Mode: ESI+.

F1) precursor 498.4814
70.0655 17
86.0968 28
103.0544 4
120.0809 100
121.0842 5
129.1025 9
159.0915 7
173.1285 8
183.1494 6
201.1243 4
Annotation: Small ions: 159.0915 C10H11N2+, 129.1025 C6H13N2O+, 120.0809 C8H10N+, 86.0968 C5H12N+, 70.0655 C4H8N+. Commonly read as 120.0809 (phenylalanine immonium), 86.0968 (leucine or isoleucine immonium), 70.0655 (proline immonium), though other structures fit. No confident formula. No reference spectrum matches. Eluted at 16.5 min.

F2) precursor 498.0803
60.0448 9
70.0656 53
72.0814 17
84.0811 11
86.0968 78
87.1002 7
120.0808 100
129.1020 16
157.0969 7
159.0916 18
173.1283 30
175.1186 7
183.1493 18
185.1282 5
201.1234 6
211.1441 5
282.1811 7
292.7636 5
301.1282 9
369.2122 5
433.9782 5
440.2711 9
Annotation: Small ions: 159.0916 C10H11N2+, 120.0808 C8H10N+, 86.0968 C5H12N+, 84.0811 C5H10N+, 72.0814 C4H10N+, 70.0656 C4H8N+, 60.0448 C2H6NO+. Commonly read as 159.0916 (tryptophan immonium), 120.0808 (phenylalanine immonium), 86.0968 (leucine or isoleucine immonium), though other structures fit. No confident formula. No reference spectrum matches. Eluted at 16.4 min.

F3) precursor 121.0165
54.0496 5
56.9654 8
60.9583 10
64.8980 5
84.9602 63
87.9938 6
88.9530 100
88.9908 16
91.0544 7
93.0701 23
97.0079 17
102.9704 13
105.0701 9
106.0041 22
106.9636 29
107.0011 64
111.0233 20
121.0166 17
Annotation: Losses from the precursor: CH4O to 88.9908. No confident formula. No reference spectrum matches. Eluted at 17.2 min.

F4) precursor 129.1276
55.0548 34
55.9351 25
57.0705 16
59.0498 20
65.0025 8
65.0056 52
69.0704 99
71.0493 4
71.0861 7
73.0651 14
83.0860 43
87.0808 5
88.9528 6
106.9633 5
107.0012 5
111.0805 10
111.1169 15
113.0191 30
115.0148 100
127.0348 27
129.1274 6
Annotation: Likely formula C8H16O ([M+H]+, ion C8H17O+). Eluted at 12.5 min.

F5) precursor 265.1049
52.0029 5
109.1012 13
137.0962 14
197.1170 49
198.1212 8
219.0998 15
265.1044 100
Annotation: Ion formula probably C12H18NaO5+. Another ion of the same compound would help confirm this. Estimated probability 0.90. Eluted at 14.6 min.
Peaks: 265.1044 = precursor; 219.0998 = C11H16NaO3+ (loss of CH2O2); 197.1170 = C11H17O3+ (loss of CHNaO2); 137.0962 = C9H13O+; 109.1012 = C8H13+

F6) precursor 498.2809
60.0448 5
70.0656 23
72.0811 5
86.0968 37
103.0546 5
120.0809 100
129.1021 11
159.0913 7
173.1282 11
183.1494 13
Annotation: Small ions: 120.0809 C8H10N+, 103.0546 C8H7+, 86.0968 C5H12N+, 70.0656 C4H8N+. Commonly read as 120.0809 (phenylalanine immonium), 86.0968 (leucine or isoleucine immonium), 70.0656 (proline immonium), though other structures fit. Formula candidates: C24H40N3O8+, score 0.23. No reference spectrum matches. Eluted at 16.4 min.

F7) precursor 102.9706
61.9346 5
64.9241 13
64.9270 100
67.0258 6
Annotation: Reads as inorganic or metal-containing ion. Estimated probability 0.65. Eluted at 12.6 min.

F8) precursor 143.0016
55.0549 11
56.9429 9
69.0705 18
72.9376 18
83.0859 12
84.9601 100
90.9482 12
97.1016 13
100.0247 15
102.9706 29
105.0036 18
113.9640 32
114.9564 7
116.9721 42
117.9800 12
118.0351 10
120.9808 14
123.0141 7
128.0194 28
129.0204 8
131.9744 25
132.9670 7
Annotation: Reads as inorganic or metal-containing ion. Estimated probability 0.80. Eluted at 16.4 min.

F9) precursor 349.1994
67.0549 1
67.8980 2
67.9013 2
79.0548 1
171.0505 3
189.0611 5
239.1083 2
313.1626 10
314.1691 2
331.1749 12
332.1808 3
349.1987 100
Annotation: Small ions: 79.0548 C6H7+, 67.0549 C5H7+. No confident formula. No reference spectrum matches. Eluted at 17.2 min.

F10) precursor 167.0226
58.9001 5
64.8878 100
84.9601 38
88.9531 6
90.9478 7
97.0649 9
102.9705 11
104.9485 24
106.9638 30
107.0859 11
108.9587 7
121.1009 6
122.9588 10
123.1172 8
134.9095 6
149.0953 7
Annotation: Reads as inorganic or metal-containing ion. Estimated probability 0.80. Eluted at 16.3 min.

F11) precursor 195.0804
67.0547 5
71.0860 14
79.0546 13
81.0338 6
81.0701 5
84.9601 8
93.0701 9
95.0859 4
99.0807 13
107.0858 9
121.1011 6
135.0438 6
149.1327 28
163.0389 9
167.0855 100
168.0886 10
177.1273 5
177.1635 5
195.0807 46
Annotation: Ion formula probably C14H11O+. This spectrum alone may not be enough to confirm it. Estimated probability 0.83. Eluted at 18.4 min.
Peaks: 195.0807 = precursor; 167.0855 = C13H11+ (loss of CO); 81.0338 = C5H5O+; 79.0546 = C6H7+

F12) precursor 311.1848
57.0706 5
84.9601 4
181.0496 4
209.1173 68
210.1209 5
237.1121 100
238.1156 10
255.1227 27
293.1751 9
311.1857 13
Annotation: Likely formula C17H26O5 ([M+H]+, ion C17H27O5+). Estimated probability 0.81. Eluted at 18.3 min.
Peaks: 311.1857 = precursor; 293.1751 = C17H25O4+ (loss of H2O); 255.1227 = C13H19O5+ (loss of C4H8); 237.1121 = C13H17O4+ (loss of C4H10O); 209.1173 = C12H17O3+; 181.0496 = C9H9O4+; 57.0706 = C4H9+

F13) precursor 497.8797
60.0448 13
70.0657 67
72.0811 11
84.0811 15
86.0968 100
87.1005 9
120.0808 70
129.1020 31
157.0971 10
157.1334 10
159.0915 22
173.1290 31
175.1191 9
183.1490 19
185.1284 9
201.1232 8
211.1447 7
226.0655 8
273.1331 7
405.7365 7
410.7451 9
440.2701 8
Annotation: Small ions: 173.1290 C8H17N2O2+, 159.0915 C10H11N2+, 120.0808 C8H10N+, 86.0968 C5H12N+, 84.0811 C5H10N+, 72.0811 C4H10N+, 70.0657 C4H8N+, 60.0448 C2H6NO+. Commonly read as 159.0915 (tryptophan immonium), 120.0808 (phenylalanine immonium), 86.0968 (leucine or isoleucine immonium), though other structures fit. No confident formula. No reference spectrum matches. Eluted at 16.5 min.

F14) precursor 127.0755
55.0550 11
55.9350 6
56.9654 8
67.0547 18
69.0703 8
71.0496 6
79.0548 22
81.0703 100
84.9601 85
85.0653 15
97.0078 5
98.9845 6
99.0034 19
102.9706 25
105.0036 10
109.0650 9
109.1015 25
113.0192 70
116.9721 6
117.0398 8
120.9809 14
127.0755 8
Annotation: Likely formula C7H10O2 ([M+H]+, ion C7H11O2+). Much of the strong signal is not assigned to this ion. Eluted at 13.8 min.

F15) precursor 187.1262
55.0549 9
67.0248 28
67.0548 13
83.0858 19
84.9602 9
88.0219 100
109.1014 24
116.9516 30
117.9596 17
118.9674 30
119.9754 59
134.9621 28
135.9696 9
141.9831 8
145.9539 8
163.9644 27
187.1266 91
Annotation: Ion formula probably C9H19N2S+. Eluted at 18.9 min.

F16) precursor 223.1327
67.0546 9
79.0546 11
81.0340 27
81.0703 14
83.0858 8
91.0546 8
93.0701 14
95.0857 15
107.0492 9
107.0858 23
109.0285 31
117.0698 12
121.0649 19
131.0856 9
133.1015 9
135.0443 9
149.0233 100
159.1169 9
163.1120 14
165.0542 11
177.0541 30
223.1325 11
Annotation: Composition C13H19O3+; not identified further. Estimated probability 0.99. Eluted at 17.7 min.
Peaks: 223.1325 = precursor; 165.0542 = C9H9O3+ (loss of C4H10); 163.1120 = C11H15O+ (loss of C2H4O2); 159.1169 = C12H15+ (loss of CH2O2 + H2O); 135.0443 = C8H7O2+ (loss of C5H12O); 133.1015 = C10H13+ (loss of C3H6O3); 131.0856 = C10H11+ (loss of C3H8O3); 121.0649 = C8H9O+; 117.0698 = C9H9+; 109.0285 = C6H5O2+; 107.0858 = C8H11+; 107.0492 = C7H7O+; 95.0857 = C7H11+; 93.0701 = C7H9+; 91.0546 = C7H7+; 83.0858 = C6H11+; 81.0703 = C6H9+; 81.0340 = C5H5O+; 79.0546 = C6H7+; 67.0546 = C5H7+

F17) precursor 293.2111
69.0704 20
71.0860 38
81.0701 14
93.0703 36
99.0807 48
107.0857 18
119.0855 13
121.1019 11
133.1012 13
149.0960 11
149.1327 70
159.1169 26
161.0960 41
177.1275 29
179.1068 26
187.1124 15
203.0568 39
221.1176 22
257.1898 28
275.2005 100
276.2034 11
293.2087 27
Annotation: A weak lead: FA 18:4;O, C18H28O3, [M+H]+. Estimated probability 0.60. Eluted at 18.9 min.
Peaks: 293.2087 = precursor; 275.2005 = C18H27O2+ (loss of H2O); 257.1898 = C18H25O+ (loss of 2 H2O); 221.1176 = C13H17O3+ (loss of C5H12); 179.1068 = C11H15O2+; 177.1275 = C12H17O+; 161.0960 = C11H13O+; 159.1169 = C12H15+; 149.1327 = C11H17+; 149.0960 = C10H13O+; 133.1012 = C10H13+; 121.1019 = C9H13+; 119.0855 = C9H11+; 107.0857 = C8H11+; 99.0807 = C6H11O+; 93.0703 = C7H9+; 81.0701 = C6H9+; 71.0860 = C5H11+; 69.0704 = C5H9+

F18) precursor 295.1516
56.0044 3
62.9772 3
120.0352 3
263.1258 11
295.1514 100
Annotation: Ion formula probably C14H24NaO5+. Estimated probability 0.70. Eluted at 16.7 min.
Peaks: 295.1514 = precursor; 263.1258 = C13H20NaO4+ (loss of CH4O)

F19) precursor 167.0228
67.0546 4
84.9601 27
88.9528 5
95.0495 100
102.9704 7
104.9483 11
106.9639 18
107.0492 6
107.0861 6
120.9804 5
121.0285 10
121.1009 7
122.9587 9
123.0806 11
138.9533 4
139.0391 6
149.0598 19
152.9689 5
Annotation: No confident formula. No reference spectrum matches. Eluted at 18.6 min.

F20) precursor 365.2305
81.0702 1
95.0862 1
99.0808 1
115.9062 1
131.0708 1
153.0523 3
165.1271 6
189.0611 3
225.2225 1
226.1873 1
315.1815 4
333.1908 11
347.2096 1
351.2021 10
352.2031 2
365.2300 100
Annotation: Small ions: 131.0708 C6H11O3+, 99.0808 C6H11O+, 95.0862 C7H11+, 81.0702 C6H9+. No confident formula. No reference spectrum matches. Eluted at 19.4 min.

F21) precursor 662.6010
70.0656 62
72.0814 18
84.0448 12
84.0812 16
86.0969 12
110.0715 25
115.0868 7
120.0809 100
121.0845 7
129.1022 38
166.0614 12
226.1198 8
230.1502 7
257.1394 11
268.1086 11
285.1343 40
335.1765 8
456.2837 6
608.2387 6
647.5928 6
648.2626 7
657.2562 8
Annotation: Small ions: 120.0809 C8H10N+, 115.0868 C5H11N2O+, 110.0715 C5H8N3+, 86.0969 C5H12N+, 84.0812 C5H10N+, 84.0448 C4H6NO+, 72.0814 C4H10N+, 70.0656 C4H8N+. Commonly read as 120.0809 (phenylalanine immonium), 110.0715 (histidine immonium), 84.0812 (lysine or pipecolate immonium), though other structures fit. No confident formula. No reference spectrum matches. Eluted at 12.7 min.

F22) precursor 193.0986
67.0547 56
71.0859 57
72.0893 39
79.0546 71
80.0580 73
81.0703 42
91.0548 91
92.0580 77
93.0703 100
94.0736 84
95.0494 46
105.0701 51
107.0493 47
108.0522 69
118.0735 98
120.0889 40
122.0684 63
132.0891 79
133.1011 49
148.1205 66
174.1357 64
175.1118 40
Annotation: Small ions: 107.0493 C7H7O+, 105.0701 C8H9+, 95.0494 C6H7O+, 93.0703 C7H9+, 91.0548 C7H7+, 81.0703 C6H9+, 79.0546 C6H7+, 71.0859 C5H11+, 67.0547 C5H7+. Commonly read as 91.0548 (benzyl or tropylium), though other structures fit. No confident formula. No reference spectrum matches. Eluted at 18.2 min.

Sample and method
Organism: Pavona decussata
Acquired on: ThermoTM Q-ExactiveTM mass spectrometer
Preparation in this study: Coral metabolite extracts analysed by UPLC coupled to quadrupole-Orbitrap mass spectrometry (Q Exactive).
Study design: Thermal stress bleaching of the coral Pavona decussata was modelled by heating aquarium water from 26 C to 35 C. Metabolite extracts were compared between groups by LC-MS.
Material: coral
Data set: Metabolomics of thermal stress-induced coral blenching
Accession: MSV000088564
